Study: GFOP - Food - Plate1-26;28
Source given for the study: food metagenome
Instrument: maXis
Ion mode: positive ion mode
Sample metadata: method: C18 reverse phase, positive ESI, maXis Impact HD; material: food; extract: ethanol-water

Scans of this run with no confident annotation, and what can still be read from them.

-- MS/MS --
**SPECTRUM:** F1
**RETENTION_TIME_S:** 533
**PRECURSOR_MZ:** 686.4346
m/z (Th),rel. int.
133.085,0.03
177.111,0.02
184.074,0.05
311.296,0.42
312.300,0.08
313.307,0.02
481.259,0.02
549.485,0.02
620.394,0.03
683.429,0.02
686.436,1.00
Candidate ion formulas, none certain: C32H64NO14+ (86% of fragment height).

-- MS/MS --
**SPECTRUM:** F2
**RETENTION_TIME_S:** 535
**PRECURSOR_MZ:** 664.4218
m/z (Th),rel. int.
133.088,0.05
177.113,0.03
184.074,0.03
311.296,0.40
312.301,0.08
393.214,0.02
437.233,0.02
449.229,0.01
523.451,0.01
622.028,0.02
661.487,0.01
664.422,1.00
Candidate ion formulas, none certain: C40H58NO7+ (77% of fragment height); C33H63NO10P+ (82% of fragment height).

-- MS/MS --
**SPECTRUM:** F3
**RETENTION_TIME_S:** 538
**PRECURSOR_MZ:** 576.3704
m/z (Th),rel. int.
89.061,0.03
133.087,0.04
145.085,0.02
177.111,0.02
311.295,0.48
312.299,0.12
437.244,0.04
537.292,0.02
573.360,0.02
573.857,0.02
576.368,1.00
Candidate ion formulas, none certain: C36H50NO5+ (73% of fragment height). Small ions: 89.061 C4H9O2+.

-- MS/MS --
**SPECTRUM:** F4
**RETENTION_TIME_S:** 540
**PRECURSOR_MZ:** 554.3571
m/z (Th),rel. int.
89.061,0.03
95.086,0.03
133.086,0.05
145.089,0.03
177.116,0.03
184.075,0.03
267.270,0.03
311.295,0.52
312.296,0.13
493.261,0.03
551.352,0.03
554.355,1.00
Small ions: 95.086 C7H11+, 89.061 C4H9O2+.

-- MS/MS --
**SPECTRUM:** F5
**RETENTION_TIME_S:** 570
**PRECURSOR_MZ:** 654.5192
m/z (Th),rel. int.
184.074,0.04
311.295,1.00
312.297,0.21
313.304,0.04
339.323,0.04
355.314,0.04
Likely CCCCCCCCCCCCCCCCCC(=O)OCCOCCOCCOCCOCCOCCOCCOCCO or a close isomer (C34H68O10, [M+NH4]+). Class: Fatty Acyls. Estimated probability 0.72.
Ranked candidates for C34H68O10 [M+NH4]+: 0.72 CCCCCCCCCCCCCCCCCC(=O)OCCOCCOCCOCCOCCOCCOCCOCCO; 0.28 none of these
Peak formulas, by exact mass: 339.323: C22H43O2+; 311.295: C20H39O2+; 184.074: C12H10NO+

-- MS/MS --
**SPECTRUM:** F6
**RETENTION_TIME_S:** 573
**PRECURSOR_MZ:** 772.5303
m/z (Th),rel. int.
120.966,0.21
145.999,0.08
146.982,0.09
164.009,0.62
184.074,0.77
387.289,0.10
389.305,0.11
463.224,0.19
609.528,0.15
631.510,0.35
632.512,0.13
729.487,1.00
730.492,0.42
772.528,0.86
Tentative composition C43H76NNaO7P+. Class: Glycerophospholipids. Estimated probability 0.69.
Peak formulas, by exact mass: 772.528: C43H76NNaO7P+ (precursor); 729.487: C41H71NaO7P+ (loss of C2H5N); 609.528: C41H69O3+; 164.009: C2H8NNaO4P+; 146.982: C2H5NaO4P+

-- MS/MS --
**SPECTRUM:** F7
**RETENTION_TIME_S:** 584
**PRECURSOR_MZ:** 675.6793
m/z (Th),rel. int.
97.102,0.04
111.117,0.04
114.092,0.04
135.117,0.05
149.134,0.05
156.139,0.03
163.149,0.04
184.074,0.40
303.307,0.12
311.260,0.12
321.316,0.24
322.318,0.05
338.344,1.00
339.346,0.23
The ion at 338.344 would be the monomer if this is a proton-bound dimer. Candidate ion formulas, none certain: C44H87N2O2+ (90% of fragment height). Assuming C44H87N2O2+: fragments: 338.344 C22H44NO+, 321.316 C22H41O+, 303.307 C22H39+, 163.149 C12H19+, 149.134 C11H17+, 135.117 C10H15+, 111.117 C8H15+.

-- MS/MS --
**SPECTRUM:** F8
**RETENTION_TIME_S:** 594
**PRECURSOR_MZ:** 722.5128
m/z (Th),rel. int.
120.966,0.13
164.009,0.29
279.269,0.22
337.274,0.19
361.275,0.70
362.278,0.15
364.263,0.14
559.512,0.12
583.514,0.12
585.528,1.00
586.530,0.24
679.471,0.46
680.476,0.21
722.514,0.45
Tentative composition C39H74NNaO7P+. Class: Glycerophospholipids. Estimated probability 0.89.
Peak formulas, by exact mass: 722.514: C39H74NNaO7P+ (precursor); 679.471: C37H69NaO7P+ (loss of C2H5N); 361.275: C23H37O3+; 164.009: C2H8NNaO4P+

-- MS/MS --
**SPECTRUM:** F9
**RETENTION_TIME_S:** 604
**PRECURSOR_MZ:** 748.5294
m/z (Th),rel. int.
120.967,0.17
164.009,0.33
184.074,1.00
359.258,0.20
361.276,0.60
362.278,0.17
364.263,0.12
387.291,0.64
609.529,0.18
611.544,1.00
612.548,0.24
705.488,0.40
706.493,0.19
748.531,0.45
Tentative composition C41H76NNaO7P+. Class: Glycerophospholipids. Estimated probability 0.87.
Peak formulas, by exact mass: 748.531: C41H76NNaO7P+ (precursor); 705.488: C39H71NaO7P+ (loss of C2H5N); 361.276: C23H37O3+; 120.967: C2H2O4P+

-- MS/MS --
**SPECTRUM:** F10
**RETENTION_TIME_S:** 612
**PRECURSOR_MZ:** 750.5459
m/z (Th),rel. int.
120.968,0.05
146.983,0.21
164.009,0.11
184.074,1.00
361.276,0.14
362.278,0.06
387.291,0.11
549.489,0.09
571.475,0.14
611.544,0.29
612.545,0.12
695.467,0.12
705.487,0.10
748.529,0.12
Ion C43H77NO7P+, likely [M+H]+ of C43H76NO7P; structure open. Class: Glycerophospholipids. Estimated probability 0.87.
Peak formulas, by exact mass: 705.487: C41H70O7P+ (loss of C2H7N); 611.544: C41H71O3+; 571.475: C37H63O4+; 549.489: C35H65O4+; 387.291: C25H39O3+; 361.276: C23H37O3+; 164.009: C4H7NO4P+; 146.983: C4H4O4P+; 120.968: C2H2O4P+

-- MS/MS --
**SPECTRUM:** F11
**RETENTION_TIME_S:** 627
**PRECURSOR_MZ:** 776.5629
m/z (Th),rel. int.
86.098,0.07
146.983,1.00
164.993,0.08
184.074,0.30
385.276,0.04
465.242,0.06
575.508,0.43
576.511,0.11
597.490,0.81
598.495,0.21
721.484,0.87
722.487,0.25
Tentative composition C45H79NO7P+.
Peak formulas, by exact mass: 575.508: C37H67O4+; 465.242: C25H38O6P+; 164.993: C4H6O5P+; 146.983: C4H4O4P+

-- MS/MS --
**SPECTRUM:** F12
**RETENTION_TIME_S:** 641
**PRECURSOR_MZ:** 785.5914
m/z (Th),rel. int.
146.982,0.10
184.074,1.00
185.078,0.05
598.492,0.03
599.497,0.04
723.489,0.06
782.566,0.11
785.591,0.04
A weak lead: PC 36:3, C44H82NO8P, [M+H]+. The selected precursor is its M+1 isotope peak. Estimated probability 0.55.

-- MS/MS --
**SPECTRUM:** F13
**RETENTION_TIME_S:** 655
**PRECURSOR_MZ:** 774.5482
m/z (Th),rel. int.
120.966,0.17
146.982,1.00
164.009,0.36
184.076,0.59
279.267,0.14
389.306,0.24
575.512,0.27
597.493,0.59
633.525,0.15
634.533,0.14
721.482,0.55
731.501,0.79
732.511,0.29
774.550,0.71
Tentative composition C43H78NNaO7P+. Estimated probability 0.66.
Peak formulas, by exact mass: 774.550: C43H78NNaO7P+ (precursor); 731.501: C41H73NaO7P+ (loss of C2H5N); 184.076: C12H10NO+; 164.009: C2H8NNaO4P+; 146.982: C2H5NaO4P+

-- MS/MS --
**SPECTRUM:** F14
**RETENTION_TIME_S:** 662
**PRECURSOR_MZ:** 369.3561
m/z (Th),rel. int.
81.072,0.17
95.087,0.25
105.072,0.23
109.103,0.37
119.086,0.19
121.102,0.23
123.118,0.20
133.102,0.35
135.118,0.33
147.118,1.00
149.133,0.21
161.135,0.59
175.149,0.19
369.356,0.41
Tentatively Cholesterol, CC(C)CCCC(C)C1CCC2C3CC=C4CC(O)CCC4(C)C3CCC12C (C27H46O, [M+H-H2O]+). Class: Steroids and steroid derivatives. Estimated probability 0.59.
Ranked candidates for C27H46O [M+H-H2O]+: 0.59 Cholesterol, CC(C)CCCC(C)C1CCC2C3CC=C4CC(O)CCC4(C)C3CCC12C; 0.41 none of these
Peak formulas, by exact mass: 369.356: C27H45+ (precursor); 175.149: C13H19+; 149.133: C11H17+; 147.118: C11H15+; 135.118: C10H15+; 133.102: C10H13+; 123.118: C9H15+; 121.102: C9H13+; 119.086: C9H11+; 109.103: C8H13+; 95.087: C7H11+

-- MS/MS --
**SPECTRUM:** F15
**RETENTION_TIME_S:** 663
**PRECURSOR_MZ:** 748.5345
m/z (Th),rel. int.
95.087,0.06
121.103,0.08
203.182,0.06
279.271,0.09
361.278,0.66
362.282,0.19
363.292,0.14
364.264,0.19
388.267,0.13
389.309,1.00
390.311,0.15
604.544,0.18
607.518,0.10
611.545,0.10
Tentative composition C43H75NO7P+. Class: Glycerophospholipids. Estimated probability 0.57.
Peak formulas, by exact mass: 611.545: C41H71O3+; 607.518: C38H72O3P+; 604.544: C42H70NO+; 363.292: C23H39O3+

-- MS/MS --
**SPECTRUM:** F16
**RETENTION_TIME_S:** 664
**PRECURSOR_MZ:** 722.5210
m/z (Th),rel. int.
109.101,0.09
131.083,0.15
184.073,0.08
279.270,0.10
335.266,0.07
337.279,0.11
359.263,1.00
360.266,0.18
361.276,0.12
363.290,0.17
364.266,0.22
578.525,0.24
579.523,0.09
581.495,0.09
Tentative composition C41H73NO7P+. A better scan would help confirm this. Estimated probability 0.51.
Peak formulas, by exact mass: 581.495: C39H65O3+; 578.525: C40H68NO+; 363.290: C23H39O3+; 361.276: C23H37O3+; 279.270: C19H35O+; 184.073: C5H15NO4P+; 109.101: C8H13+

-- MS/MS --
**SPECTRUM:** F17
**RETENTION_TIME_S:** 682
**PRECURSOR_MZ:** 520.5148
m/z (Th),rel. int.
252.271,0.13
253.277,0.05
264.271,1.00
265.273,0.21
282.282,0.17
Probably Cer 34:1;O2, C34H67NO3, as [M+H-H2O]+. Estimated probability 0.72.
Peak formulas, by exact mass: 282.282: C18H36NO+; 264.271: C18H34N+; 252.271: C17H34N+

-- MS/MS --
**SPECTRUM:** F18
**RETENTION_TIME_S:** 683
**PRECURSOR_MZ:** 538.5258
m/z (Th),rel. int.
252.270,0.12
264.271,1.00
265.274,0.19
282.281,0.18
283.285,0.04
Probably Cer 34:1;O2, C34H67NO3, as [M+H]+. Estimated probability 0.79.
Peak formulas, by exact mass: 282.281: C18H36NO+; 264.271: C18H34N+; 252.270: C17H34N+

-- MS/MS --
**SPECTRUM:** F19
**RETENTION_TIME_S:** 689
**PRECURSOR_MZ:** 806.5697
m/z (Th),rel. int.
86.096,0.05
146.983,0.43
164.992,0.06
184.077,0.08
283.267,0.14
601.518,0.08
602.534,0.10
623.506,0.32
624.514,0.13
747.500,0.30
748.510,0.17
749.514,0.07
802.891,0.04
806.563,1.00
Tentative composition C44H82NNaO8P+. Class: Glycerophospholipids. Estimated probability 0.74.
Peak formulas, by exact mass: 806.563: C44H82NNaO8P+ (precursor); 747.500: C41H73NaO8P+ (loss of C3H9N); 184.077: C12H10NO+; 164.992: C2H7NaO5P+; 86.096: C5H12N+

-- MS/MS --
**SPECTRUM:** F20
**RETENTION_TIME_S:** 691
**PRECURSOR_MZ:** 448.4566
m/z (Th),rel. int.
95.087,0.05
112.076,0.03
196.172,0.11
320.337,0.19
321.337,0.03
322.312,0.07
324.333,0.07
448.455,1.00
Tentative composition C30H58NO+. A better scan would help confirm this.

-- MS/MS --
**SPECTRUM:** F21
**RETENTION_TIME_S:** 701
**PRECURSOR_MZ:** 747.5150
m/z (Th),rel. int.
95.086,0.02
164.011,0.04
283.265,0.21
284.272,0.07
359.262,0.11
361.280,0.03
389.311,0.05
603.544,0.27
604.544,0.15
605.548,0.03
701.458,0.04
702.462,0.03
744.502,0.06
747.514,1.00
Not annotated.

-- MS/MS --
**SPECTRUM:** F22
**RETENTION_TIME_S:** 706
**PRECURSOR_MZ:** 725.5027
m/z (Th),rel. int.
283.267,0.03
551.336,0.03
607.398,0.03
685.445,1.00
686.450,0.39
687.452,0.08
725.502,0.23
Tentative composition C39H75NaO8P+. A better scan would help confirm this. Much of the strong signal is not assigned to this ion.

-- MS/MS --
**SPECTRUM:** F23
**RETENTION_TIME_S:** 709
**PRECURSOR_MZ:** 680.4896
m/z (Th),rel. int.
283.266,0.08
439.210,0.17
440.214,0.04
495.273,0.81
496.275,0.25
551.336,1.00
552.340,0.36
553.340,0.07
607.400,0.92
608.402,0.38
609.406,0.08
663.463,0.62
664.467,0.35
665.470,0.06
Candidate ion formulas, none certain: C35H71NO9P+ (96% of fragment height). Neutral losses: NH3 to 663.463.

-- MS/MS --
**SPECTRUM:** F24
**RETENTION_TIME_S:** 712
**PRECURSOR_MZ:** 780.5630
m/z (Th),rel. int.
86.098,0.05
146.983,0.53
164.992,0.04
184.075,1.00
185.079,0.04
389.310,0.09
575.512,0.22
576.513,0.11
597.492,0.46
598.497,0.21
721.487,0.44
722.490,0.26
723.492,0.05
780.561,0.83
A weak lead: PC 36:5, C44H78NO8P, [M+H]+. Estimated probability 0.58.
Peak formulas, by exact mass: 780.561: C44H79NO8P+ (precursor); 721.487: C41H70O8P+ (loss of C3H9N); 597.492: C39H65O4+; 146.983: C4H4O4P+; 86.098: C5H12N+

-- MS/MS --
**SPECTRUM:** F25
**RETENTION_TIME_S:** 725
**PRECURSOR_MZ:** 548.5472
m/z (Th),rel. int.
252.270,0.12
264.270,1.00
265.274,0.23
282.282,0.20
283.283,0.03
Probably Cer 36:1;O2, C36H71NO3, as [M+H-H2O]+. Estimated probability 0.75.
Peak formulas, by exact mass: 282.282: C18H36NO+; 264.270: C18H34N+; 252.270: C17H34N+

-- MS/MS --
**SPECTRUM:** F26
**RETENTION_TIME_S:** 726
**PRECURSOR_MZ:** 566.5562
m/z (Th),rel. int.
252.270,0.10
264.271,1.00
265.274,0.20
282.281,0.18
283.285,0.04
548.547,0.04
A weak lead: Cer 36:1;O2, C36H71NO3, [M+H]+. Estimated probability 0.67.
Peak formulas, by exact mass: 282.281: C18H36NO+; 264.271: C18H34N+; 252.270: C17H34N+

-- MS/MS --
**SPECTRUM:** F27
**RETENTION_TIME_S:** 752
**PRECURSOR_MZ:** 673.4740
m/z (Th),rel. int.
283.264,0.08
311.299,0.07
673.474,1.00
Tentative composition C37H70O8P+. This ion alone may not settle the call. Estimated probability 0.51.
Peak formulas, by exact mass: 673.474: C37H70O8P+ (precursor); 283.264: C18H35O2+
